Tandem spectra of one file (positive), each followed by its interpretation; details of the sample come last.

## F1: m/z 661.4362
strong (>30%): 203.1428 [C14H19O+]
medium (5-30%): 549.3120 [C34H46O4P+] 605.3750 [C38H54O4P+] 661.4374 [C42H62O4P+ precursor]
weak (<5%): 107.0490 135.0804 [C9H11O+] 399.2089 493.2497
Interpretation: Tentative composition C42H62O4P+. Confidence 0.66. Elutes at 55.1 min.
Possible structures for C42H61O4P [M+H]+ (probability): Cc1cc(CCCOp2oc3c(C(C)(C)C)cc(C(C)(C)C)cc3c3cc(C(C)(C)C)cc(C(C)(C)C)c3o2)cc(C(C)(C)C)c1O (0.43); not listed (0.57)

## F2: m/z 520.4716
strong (>30%): 284.3307 [C19H42N+] 520.4717 [C33H62NO3+ precursor]
medium (5-30%): 184.0730 195.1375 [C12H19O2+] 264.2685 [C18H34N+] 280.2632 [C18H34NO+] 446.3986 [C29H52NO2+] 474.4663 [C32H60NO+] 502.4550 502.5128
weak (<5%): 95.0856 [C7H11+] 97.1009 104.1069 109.1011 [C8H13+] 121.1009 135.1164 149.1322 151.1479 265.2701 282.2799 310.3092 [C20H40NO+] 464.4114
Interpretation: Ion C33H62NO3+, likely [M+H]+ of C33H61NO3; structure open. Confidence 0.85. Elutes at 54.5 min.

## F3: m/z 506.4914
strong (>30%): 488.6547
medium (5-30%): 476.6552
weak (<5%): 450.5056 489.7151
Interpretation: Ion formula C33H64NO2+; adduct and structure open. A better scan would help confirm this. Much of the strong signal is not assigned to this ion. Elutes at 55.1 min.

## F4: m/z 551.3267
strong (>30%): 439.2034 [C26H32O4P+] 495.2654 [C30H40O4P+]
medium (5-30%): 383.1404 [C22H24O4P+] 551.3292 [C34H48O4P+ precursor]
weak (<5%): 138.1279 327.0779 495.4081
Interpretation: Tentatively bis(2,4-ditert-butylphenyl) phenyl phosphate, CC(C)(C)c1ccc(OP(=O)(Oc2ccccc2)Oc2ccc(C(C)(C)C)cc2C(C)(C)C)c(C(C)(C)C)c1 or a related isomer (C34H47O4P, [M+H]+). Likely class: Organic phosphoric acids and derivatives. Confidence 0.52. Elutes at 55.1 min.
Possible structures for C34H47O4P [M+H]+ (probability): bis(2,4-ditert-butylphenyl) phenyl phosphate, CC(C)(C)c1ccc(OP(=O)(Oc2ccccc2)Oc2ccc(C(C)(C)C)cc2C(C)(C)C)c(C(C)(C)C)c1 (0.34); not listed (0.66)

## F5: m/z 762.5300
strong (>30%): 184.0731 [C5H15NO4P+]
medium (5-30%): 185.0769 186.0776
weak (<5%): 124.9996 187.0812 621.4841
Interpretation: Ion C40H77NO10P+, likely [M+H]+ of C40H76NO10P; structure open. Likely class: Glycerophospholipids. Confidence 0.97. Elutes at 55.0 min.

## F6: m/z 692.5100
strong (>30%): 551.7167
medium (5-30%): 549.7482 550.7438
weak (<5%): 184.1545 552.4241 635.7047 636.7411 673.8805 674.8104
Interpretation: Reads as inorganic or metal-containing ion. Confidence 0.65. Elutes at 53.7 min.

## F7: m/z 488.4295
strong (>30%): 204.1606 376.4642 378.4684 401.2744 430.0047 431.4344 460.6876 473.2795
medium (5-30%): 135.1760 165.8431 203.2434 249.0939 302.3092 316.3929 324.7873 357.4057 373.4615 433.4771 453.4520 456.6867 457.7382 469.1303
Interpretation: Tentative composition C28H58NO5+. Another ion of the same compound would help confirm this. Elutes at 54.1 min.

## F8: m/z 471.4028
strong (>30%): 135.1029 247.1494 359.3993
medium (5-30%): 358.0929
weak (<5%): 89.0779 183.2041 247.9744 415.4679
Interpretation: Tentative composition C28H55O5+. A better scan would help confirm this. Much of the strong signal is not assigned to this ion. Elutes at 54.1 min.

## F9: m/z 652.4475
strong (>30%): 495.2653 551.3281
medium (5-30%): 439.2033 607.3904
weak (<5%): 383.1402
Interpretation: Losses from the precursor: C2H7N to 607.3904. Formula candidates: C40H63NO4P+ 0.10. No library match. Elutes at 55.1 min.

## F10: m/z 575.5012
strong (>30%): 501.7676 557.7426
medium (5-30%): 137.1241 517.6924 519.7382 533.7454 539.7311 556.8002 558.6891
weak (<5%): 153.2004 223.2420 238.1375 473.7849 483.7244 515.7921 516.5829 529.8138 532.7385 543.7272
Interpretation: Reads as inorganic or metal-containing ion. Confidence 0.65. Elutes at 54.1 min.

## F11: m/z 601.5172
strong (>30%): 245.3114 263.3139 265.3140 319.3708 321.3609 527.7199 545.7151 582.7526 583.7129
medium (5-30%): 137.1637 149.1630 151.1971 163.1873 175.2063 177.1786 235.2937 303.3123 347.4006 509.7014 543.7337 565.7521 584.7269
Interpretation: Ion formula C39H69O4+; adduct and structure open. A better scan would help confirm this. Elutes at 55.1 min.

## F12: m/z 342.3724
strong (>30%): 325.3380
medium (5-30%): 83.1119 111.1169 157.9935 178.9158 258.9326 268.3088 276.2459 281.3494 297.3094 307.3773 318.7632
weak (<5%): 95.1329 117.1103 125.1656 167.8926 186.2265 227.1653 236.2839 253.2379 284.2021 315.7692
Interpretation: Tentative composition C22H48NO+. A better scan would help confirm this. Much of the strong signal is not assigned to this ion. Elutes at 54.4 min.

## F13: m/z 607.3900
strong (>30%): 495.2649 [C30H40O4P+] 551.3279 [C34H48O4P+]
medium (5-30%): 95.0855 [C7H11+] 97.1012 [C7H13+] 109.1011 [C8H13+] 439.2029 [C26H32O4P+] 607.3898 [C38H56O4P+ precursor]
weak (<5%): 93.0698 96.0888 98.1046 110.1045 111.1166 121.1009 123.1167 135.1166 136.1199 137.1321 149.1323 248.2451 265.2521 266.2556 267.2688
Interpretation: Ion C38H56O4P+, likely [M+H]+ of C38H55O4P; structure open. Confidence 0.81. Elutes at 54.7 min.
Possible structures for C38H55O4P [M+H]+ (probability): CC(C)(C)c1ccc(OP(=O)(Oc2ccc(C(C)(C)C)cc2C(C)(C)C)Oc2ccc(C(C)(C)C)cc2C(C)(C)C)cc1 (in silico) (0.15); (2-tert-butylphenyl) bis(2,4-ditert-butylphenyl) phosphate, CC(C)(C)c1ccc(OP(=O)(Oc2ccccc2C(C)(C)C)Oc2ccc(C(C)(C)C)cc2C(C)(C)C)c(C(C)(C)C)c1 (0.06); not listed (0.79)

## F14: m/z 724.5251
strong (>30%): 388.3925 [C27H50N+]
medium (5-30%): 337.4005 362.3762 [C25H48N+] 363.3840 390.4018 583.7341 706.7542
weak (<5%): 335.3906 364.3879 365.4466 386.3828 389.3799 460.5016 705.9724
Interpretation: A weak lead: PE O-36:5, C41H74NO7P, [M+H]+. A better scan would help confirm this. Confidence 0.51. Elutes at 55.0 min.

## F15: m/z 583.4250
strong (>30%): 471.3018 [C29H44O3P+] 527.3641 [C33H52O3P+]
medium (5-30%): 296.3311 326.3050 415.2393 [C25H36O3P+] 583.4265 [C37H60O3P+ precursor]
weak (<5%): 283.2639 297.3344 300.3254 401.2239 471.1732 471.2011 564.5710 565.5733
Interpretation: Ion C37H60O3P+, likely [M+H]+ of C37H59O3P; structure open. Likely class: Benzene and substituted derivatives. Confidence 0.81. Elutes at 54.7 min.
Possible structures for C37H59O3P [M+H]+ (probability): CCCCC(CC)COP1Oc2c(cc(C(C)(C)C)cc2C(C)(C)C)Cc2cc(C(C)(C)C)cc(C(C)(C)C)c2O1 (0.13); CCCCCCCCOP1Oc2c(cc(C(C)(C)C)cc2C(C)(C)C)Cc2cc(C(C)(C)C)cc(C(C)(C)C)c2O1 (0.11); CCCCCCCCOc1c(C(C)(C)C)cc(C(C)(C)C)c2c1Cc1cc(C(C)(C)C)cc(C(C)(C)C)c1OPO2 (0.03); not listed (0.73)

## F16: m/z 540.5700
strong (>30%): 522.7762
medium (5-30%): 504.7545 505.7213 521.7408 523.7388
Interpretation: Tentative composition C35H74NO2+. A better scan would help confirm this. Elutes at 55.1 min.

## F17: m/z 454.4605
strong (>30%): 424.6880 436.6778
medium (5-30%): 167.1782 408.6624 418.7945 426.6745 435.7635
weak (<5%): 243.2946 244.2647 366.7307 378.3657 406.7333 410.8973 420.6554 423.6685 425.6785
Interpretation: Ion formula C29H60NO2+; adduct and structure open. A better scan would help confirm this. Much of the strong signal is not assigned to this ion. Elutes at 54.6 min.

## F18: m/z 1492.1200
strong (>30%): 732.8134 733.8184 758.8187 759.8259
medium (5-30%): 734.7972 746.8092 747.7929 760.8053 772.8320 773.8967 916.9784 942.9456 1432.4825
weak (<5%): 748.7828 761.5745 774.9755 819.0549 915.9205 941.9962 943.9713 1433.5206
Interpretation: Tentative composition C82H161N2O16P2+. Another ion of the same compound would help confirm this. Much of the strong signal is not assigned to this ion. Elutes at 53.7 min.

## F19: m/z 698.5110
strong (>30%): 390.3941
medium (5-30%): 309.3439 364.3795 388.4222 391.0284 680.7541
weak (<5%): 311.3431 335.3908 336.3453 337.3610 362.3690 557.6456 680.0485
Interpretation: Ion formula C39H73NO7P+; adduct and structure open. A better scan would help confirm this. Elutes at 54.8 min.

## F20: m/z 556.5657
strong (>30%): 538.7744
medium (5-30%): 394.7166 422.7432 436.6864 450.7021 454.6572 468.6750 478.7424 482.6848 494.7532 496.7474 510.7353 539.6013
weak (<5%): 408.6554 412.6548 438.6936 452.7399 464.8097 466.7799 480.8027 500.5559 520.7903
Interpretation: Tentative composition C35H74NO3+. A better scan would help confirm this. Much of the strong signal is not assigned to this ion. Elutes at 54.4 min.

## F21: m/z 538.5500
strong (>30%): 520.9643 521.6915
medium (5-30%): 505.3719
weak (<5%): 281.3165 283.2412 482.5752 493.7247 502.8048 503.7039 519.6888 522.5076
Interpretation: Reads as inorganic or metal-containing ion. Confidence 0.65. Elutes at 54.3 min.

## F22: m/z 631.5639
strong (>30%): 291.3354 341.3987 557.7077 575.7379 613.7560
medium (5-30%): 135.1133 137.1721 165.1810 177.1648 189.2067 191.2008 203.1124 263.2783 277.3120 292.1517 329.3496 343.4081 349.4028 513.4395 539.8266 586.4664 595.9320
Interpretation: Ion formula C41H75O4+; adduct and structure open. A better scan would help confirm this. Elutes at 54.2 min.

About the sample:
Species: Homo sapiens
Mass spectrometer: LTQ Orbitrap Velos
This injection: method: lipidomics LC-MS/MS positive mode, HSS T3 column, LTQ Orbitrap Velos; time: 24 h; material: primary human airway epithelial cells; treatment: icMERS-CoV infection
Study: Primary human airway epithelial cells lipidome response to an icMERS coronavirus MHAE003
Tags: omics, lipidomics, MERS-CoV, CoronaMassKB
